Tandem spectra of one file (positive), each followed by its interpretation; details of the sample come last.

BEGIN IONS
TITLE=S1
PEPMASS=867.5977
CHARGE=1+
81.0705 3 C6H9+
83.0504 2
87.0453 3
89.0602 11 C4H9O2+
93.0713 3
95.0505 2
95.0859 4 C7H11+
99.0453 2
107.0870 3
109.0663 2
109.1028 2
110.0716 4
112.0883 2
117.0926 2
121.1027 2
133.0859 8 C6H13O3+
309.2780 5
867.6002 100 C43H88NaO15+ (precursor)
END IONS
Likely formula C43H88O15 ([M+Na]+, ion C43H88NaO15+). Class: Organooxygen compounds. This ion alone may not settle the call. Eluted at 5.8 min.

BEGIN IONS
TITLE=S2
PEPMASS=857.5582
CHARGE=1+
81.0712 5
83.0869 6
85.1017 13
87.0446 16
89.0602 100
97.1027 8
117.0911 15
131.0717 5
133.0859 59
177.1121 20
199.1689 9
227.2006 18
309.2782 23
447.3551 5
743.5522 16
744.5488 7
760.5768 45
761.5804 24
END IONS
Fragments with one fitting formula: 133.0859 C6H13O3+, 117.0911 C6H13O2+, 89.0602 C4H9O2+, 87.0446 C4H7O2+, 85.1017 C6H13+. No formula scored well. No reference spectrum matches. Eluted at 6.1 min.

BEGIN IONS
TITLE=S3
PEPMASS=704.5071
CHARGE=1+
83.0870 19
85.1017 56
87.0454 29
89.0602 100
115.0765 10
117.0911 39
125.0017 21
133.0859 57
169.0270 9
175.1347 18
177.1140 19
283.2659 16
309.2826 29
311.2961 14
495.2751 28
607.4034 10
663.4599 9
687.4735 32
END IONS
Fragments with one fitting formula: 133.0859 C6H13O3+, 117.0911 C6H13O2+, 89.0602 C4H9O2+, 85.1017 C6H13+. No formula scored well. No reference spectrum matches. Eluted at 6.9 min.

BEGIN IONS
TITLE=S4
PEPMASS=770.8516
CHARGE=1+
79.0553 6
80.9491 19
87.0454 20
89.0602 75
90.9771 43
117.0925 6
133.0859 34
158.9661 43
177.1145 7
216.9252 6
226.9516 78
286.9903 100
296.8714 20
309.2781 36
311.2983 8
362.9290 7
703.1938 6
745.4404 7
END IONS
Fragments with one fitting formula: 133.0859 C6H13O3+, 89.0602 C4H9O2+. No formula scored well. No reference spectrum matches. Eluted at 7.8 min.

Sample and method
Source given for the study: environmental samples
Instrument: Q Exactive
Run details: setting: roommates apartment; extract: 50% ethanol swab; material: surface swab
Dataset: MS Human Habitat Group 4
